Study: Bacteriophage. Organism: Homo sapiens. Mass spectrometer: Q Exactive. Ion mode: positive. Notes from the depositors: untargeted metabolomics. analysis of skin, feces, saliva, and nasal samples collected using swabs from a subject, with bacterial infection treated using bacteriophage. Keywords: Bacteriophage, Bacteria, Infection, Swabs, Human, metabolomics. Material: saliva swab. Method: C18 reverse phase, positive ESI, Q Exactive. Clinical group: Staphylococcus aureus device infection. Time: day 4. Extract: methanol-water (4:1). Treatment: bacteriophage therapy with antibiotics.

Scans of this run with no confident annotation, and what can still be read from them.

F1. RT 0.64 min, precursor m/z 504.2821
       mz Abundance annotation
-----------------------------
  61.8913         5
  65.0041         5
  70.0655        60  C4H8N+
  98.0601        39 C5H8NO+
 116.0705        14 C5H10NO2+
 126.0550        57 C6H8NO2+
 167.1184         9 C9H15N2O+
 195.1124        26 C10H15N2O2+
 213.1235       100 C10H17N2O3+
 310.1762        66 C15H24N3O4+ (C10H14N2O2 lost)
 407.2286        28 C20H31N4O5+ (C5H7NO lost)
 504.2829        28 precursor
Result: [M+H]+ of C25H37N5O6; probably O=C(O)C1CCCN1C(=O)C1CCCN1C(=O)C1CCCN1C(=O)C1CCCN1C(=O)C1CCCN1 or a near isomer.
Ranked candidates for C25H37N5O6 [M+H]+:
- 0.79 O=C(O)C1CCCN1C(=O)C1CCCN1C(=O)C1CCCN1C(=O)C1CCCN1C(=O)C1CCCN1
- 0.21 not listed

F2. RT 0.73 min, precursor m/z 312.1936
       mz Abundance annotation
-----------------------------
  70.0655       100  C4H8N+
  71.0495         3
  72.0811         6 C4H10N+
  74.0969         5 C4H12N+
  95.8931         4
 110.0713         6 C5H8N3+
 112.0874         6 C5H10N3+
 116.0707        29 C5H10NO2+ (C10H16N2O2 lost)
 125.0962         9 C8H13O+ (C7H13N3O3 lost)
 169.1337        82 C9H17N2O+ (C6H9NO3 lost)
 180.0880         8
 197.1285        46 C10H17N2O2+ (C5H9NO2 lost)
 266.1505        22 C13H20N3O3+ (C2H6O lost)
Result: Tentatively Pro-Val-Pro, CC(C)C(NC(=O)C1CCCN1)C(=O)N1CCCC1C(=O)O or a related isomer (C15H25N3O4, [M+H]+). Class: Carboxylic acids and derivatives.
Ranked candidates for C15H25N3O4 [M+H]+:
- 0.62 Pro-Val-Pro, CC(C)C(NC(=O)C1CCCN1)C(=O)N1CCCC1C(=O)O
- 0.06 Val-pro-pro, CC(C)C(N)C(=O)N1CCCC1C(=O)N1CCCC1C(=O)O
- 0.32 not listed

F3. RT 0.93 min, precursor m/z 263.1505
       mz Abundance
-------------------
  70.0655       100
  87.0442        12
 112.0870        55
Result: Formula candidates: C13H19N4O2+ (91% of fragment height). If C13H19N4O2+: fragment formulas: 112.0870 C5H10N3+, 87.0442 C4H7O2+, 70.0655 C4H8N+.

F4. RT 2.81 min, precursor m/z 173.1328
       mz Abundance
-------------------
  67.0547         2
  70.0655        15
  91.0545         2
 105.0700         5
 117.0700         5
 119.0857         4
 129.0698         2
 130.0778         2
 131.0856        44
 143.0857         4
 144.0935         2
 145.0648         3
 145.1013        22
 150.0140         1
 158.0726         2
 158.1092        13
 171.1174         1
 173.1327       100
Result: Losses from the precursor: C2H4 to 145.1013, C3H6 to 131.0856, C4H8 to 117.0700, C5H8 to 105.0700. Low-mass fragments fit 145.1013 C11H13+, 143.0857 C11H11+, 131.0856 C10H11+, 129.0698 C10H9+, 119.0857 C9H11+, 117.0700 C9H9+, 105.0700 C8H9+.

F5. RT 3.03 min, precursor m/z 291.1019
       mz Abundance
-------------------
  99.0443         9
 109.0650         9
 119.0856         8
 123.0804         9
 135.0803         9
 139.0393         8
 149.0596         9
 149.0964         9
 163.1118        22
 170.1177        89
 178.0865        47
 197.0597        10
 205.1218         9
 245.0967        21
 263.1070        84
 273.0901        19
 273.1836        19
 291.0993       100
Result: Losses from the precursor: CO to 263.1070, CH2O2 to 245.0967. Low-mass fragments fit 170.1177 C9H16NO2+, 149.0964 C10H13O+, 139.0393 C7H7O3+, 135.0803 C9H11O+, 123.0804 C8H11O+, 119.0856 C9H11+, 109.0650 C7H9O+, 99.0443 C5H7O2+.

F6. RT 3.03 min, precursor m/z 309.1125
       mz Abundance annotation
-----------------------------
  59.0497        33  C3H7O+
  71.0859        14
  81.0700         7   C6H9+
  83.0494         9  C5H7O+
  99.0441        11 C5H7O2+
  99.0806        15
 109.0650        10  C7H9O+
 121.0398        11
 121.1013         7
 123.0804        13 C8H11O+ (C11H6O3 lost)
 125.0965         8
 211.0756        55 C14H11O2+ (C5H6O2 lost)
 245.0961        11 C18H13O+ (CH2O2 + H2O lost)
 263.1068        22 C18H15O2+ (CH2O2 lost)
 291.1016        22 C19H15O3+ (H2O lost)
 291.1339       100
 291.2052        22
 309.1115        10 precursor
Result: Ion formula probably C19H17O4+.

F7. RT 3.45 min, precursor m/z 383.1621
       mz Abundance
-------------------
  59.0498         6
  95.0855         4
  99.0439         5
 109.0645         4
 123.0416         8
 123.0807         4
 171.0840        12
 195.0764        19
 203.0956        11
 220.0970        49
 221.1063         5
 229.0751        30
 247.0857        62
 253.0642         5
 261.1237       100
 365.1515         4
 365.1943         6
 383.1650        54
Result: Low-mass fragments fit 99.0439 C5H7O2+, 59.0498 C3H7O+.

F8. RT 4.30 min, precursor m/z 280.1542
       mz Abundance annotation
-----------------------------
  57.0704        14   C4H9+
  67.0546         7   C5H7+
  68.0580         3
  81.0700         9 C6H9+ (C9H13NO4 lost)
  82.0735         4
  85.0649         5 C5H9O+ (C10H13NO3 lost)
  95.0856         8 C7H11+ (C8H11NO4 lost)
  96.0887         5
 109.1010         4 C8H13+ (C7H9NO4 lost)
 110.1047         3
 123.1171         2 C9H15+ (C6H7NO4 lost)
 124.1202         2
 166.0497         3 C8H8NO3+ (C7H14O lost)
 167.0579         4
 180.0657         5 C9H10NO3+ (C6H12O lost)
 196.0969        57 C10H14NO3+ (C5H8O lost)
 262.1856         3
 280.1548       100 precursor
Result: Ion formula probably C15H22NO4+.

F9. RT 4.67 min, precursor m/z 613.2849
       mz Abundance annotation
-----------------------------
  67.0545        18   C5H7+
  83.0857        19  C6H11+
  89.0597        22 C4H9O2+
  97.1013        56  C7H13+
 107.0856        26  C8H11+
 109.1013        20  C8H13+
 111.0444        27 C6H7O2+
 125.0963        63 C8H13O+
 135.1168        19 C10H15+
 153.1275        21 C10H17O+
 163.1118        35 C11H15O+
 181.1222        42 C11H17O2+
 189.1119        39 C9H17O4+
 191.1064        42 C12H15O2+
 209.1175        19 C12H17O3+
 227.1281       100 C12H19O4+
 245.0700        19
 425.2520        26 C23H37O7+ (C7H8O6 lost)
Result: Ion formula probably C30H45O13+.

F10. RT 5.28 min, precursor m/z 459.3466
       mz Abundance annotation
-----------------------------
  69.0703        31   C5H9+
  71.0859        21  C5H11+
  81.0701        60   C6H9+
  83.0857        24  C6H11+
  89.0599        32
  93.0700        27   C7H9+
  95.0857        58  C7H11+
 105.0334       100  C7H5O+
 107.0854        29  C8H11+
 109.1012        40  C8H13+
 121.1012        33  C9H13+
 125.0962        23 C8H13O+
 133.1015        19 C10H13+
 135.1168        19 C10H15+
 145.1009        21 C11H13+
 159.1172        18 C12H15+
 163.0753        82 C10H11O2+
 441.3380        36 C29H45O3+ (H2O lost)
Result: Likely formula C29H46O4 ([M+H]+, ion C29H47O4+).

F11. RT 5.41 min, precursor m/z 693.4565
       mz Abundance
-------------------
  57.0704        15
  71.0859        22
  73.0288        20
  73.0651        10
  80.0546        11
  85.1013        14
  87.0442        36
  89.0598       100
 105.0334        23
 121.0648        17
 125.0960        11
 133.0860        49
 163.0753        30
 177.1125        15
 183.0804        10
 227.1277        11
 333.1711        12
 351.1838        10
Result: Formula candidates: C39H65O10+ (89% of fragment height). The first would be C39H64O10 as [M+H]+. If C39H65O10+: fragment formulas: 333.1711 C19H25O5+, 227.1277 C12H19O4+, 183.0804 C13H11O+, 163.0753 C10H11O2+, 125.0960 C8H13O+, 121.0648 C8H9O+, 105.0334 C7H5O+, 87.0442 C4H7O2+, 85.1013 C6H13+, 73.0651 C4H9O+, 73.0288 C3H5O2+, 71.0859 C5H11+, 57.0704 C4H9+.

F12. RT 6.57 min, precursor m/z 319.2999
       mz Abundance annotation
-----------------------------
  57.0704        40   C4H9+
  69.0702        38   C5H9+
  71.0858        36  C5H11+
  81.0702        72   C6H9+
  95.0855        76  C7H11+
 107.0855        41  C8H11+
 109.1014        48  C8H13+
 121.1014        37 C9H13+ (C13H26O lost)
 133.1014        33 C10H13+ (C12H26O lost)
 135.1170        37 C10H15+ (C12H24O lost)
 147.1164        35 C11H15+ (C11H24O lost)
 149.1327        26 C11H17+ (C11H22O lost)
 161.1328        38 C12H17+ (C10H22O lost)
 175.1484        27 C13H19+ (C9H20O lost)
 179.1435        32 C12H19O+ (C10H20 lost)
 203.1800        30 C15H23+ (C7H16O lost)
 301.2894        69 C22H37+ (H2O lost)
 319.2994       100 precursor
Result: Likely formula C22H40O2 ([M+H-H2O]+, ion C22H39O+).

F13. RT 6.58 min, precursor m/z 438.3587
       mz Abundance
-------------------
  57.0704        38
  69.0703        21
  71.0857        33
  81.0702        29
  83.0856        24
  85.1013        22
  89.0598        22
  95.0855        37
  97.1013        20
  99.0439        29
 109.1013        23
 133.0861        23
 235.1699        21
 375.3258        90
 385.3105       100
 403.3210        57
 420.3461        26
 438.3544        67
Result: Losses from the precursor: H2O + NH3 to 403.3210. Low-mass fragments fit 133.0861 C6H13O3+, 109.1013 C8H13+, 99.0439 C5H7O2+, 97.1013 C7H13+, 95.0855 C7H11+, 89.0598 C4H9O2+, 85.1013 C6H13+, 83.0856 C6H11+, 81.0702 C6H9+, 71.0857 C5H11+, 69.0703 C5H9+, 57.0704 C4H9+.

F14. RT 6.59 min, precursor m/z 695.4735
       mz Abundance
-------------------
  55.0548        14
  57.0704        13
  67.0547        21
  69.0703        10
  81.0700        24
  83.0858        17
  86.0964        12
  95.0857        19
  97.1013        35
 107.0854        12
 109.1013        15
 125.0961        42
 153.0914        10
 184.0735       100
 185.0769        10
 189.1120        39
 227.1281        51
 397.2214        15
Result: Low-mass fragments fit 153.0914 C9H13O2+, 125.0961 C8H13O+, 109.1013 C8H13+, 107.0854 C8H11+, 97.1013 C7H13+, 95.0857 C7H11+, 86.0964 C5H12N+, 83.0858 C6H11+, 81.0700 C6H9+, 69.0703 C5H9+, 67.0547 C5H7+, 57.0704 C4H9+, 55.0548 C4H7+.

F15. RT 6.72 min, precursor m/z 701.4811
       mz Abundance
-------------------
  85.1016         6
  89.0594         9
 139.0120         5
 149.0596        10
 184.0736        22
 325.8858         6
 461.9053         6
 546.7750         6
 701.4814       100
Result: Low-mass fragments fit 89.0594 C4H9O2+, 85.1016 C6H13+.

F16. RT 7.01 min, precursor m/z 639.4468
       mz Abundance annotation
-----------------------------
  55.0549        28   C4H7+
  57.0704        25   C4H9+
  67.0546        18   C5H7+
  69.0704        16   C5H9+
  71.0858        17  C5H11+
  81.0700        23   C6H9+
  83.0858       100  C6H11+
  95.0856        31  C7H11+
  97.1012        49  C7H13+
 111.0803        38 C7H11O+
 125.0963        38 C8H13O+
 157.0865        17 C8H13O3+
 175.0966        49 C8H15O4+
 189.1121        38 C9H17O4+
 213.1122        18 C11H17O4+
 227.1277        19 C12H19O4+
 383.2071        26 C20H31O7+
 639.4562        22
Result: Ion formula probably C36H63O9+.

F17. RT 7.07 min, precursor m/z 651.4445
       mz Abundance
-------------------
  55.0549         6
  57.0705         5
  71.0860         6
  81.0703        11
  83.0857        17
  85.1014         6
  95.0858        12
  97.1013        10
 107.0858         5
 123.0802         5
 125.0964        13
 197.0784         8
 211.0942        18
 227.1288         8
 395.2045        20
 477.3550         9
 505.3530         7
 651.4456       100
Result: Low-mass fragments fit 125.0964 C8H13O+, 123.0802 C8H11O+, 107.0858 C8H11+, 97.1013 C7H13+, 95.0858 C7H11+, 85.1014 C6H13+, 83.0857 C6H11+, 81.0703 C6H9+, 71.0860 C5H11+, 57.0705 C4H9+, 55.0549 C4H7+. Formula candidates: C35H64NaO9+ (88% of fragment height).

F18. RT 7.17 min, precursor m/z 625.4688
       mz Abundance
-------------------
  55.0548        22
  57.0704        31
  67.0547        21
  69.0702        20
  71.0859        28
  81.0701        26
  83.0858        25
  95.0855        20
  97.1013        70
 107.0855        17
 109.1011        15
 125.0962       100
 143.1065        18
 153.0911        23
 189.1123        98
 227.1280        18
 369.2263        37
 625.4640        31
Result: Formula candidates: C36H65O8+ (100% of fragment height). The first would be C36H64O8 as [M+H]+. If C36H65O8+: peaks explained: 369.2263 C20H33O6+, 227.1280 C12H19O4+, 189.1123 C9H17O4+, 153.0911 C9H13O2+, 143.1065 C8H15O2+, 125.0962 C8H13O+, 109.1011 C8H13+, 107.0855 C8H11+, 97.1013 C7H13+, 95.0855 C7H11+, 83.0858 C6H11+, 81.0701 C6H9+, 71.0859 C5H11+, 69.0702 C5H9+, 67.0547 C5H7+, 57.0704 C4H9+, 55.0548 C4H7+.

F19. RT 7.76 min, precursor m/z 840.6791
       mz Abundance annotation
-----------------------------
  57.0704         9   C4H9+
  59.0497        11  C3H7O+
  71.0860        12  C5H11+
  85.1014         7  C6H13+
  87.0439         5 C4H7O2+
  89.0596         6
  98.0449         6
 112.9653         5
 227.2009       100 C14H27O2+
 279.2593         5
 403.8156         5
 473.4496         6
 516.6277         7
Result: Tentatively CCCCCCCCCCCCCOCCOCCOCCOCCOCCOCCOCCOCCOCCOCCOC(=O)CCCCCCCCCCC or a related isomer (C45H90O12, [M+NH4]+).
Ranked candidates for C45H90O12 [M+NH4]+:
- 0.69 CCCCCCCCCCCCCOCCOCCOCCOCCOCCOCCOCCOCCOCCOCCOC(=O)CCCCCCCCCCC
- 0.31 not listed
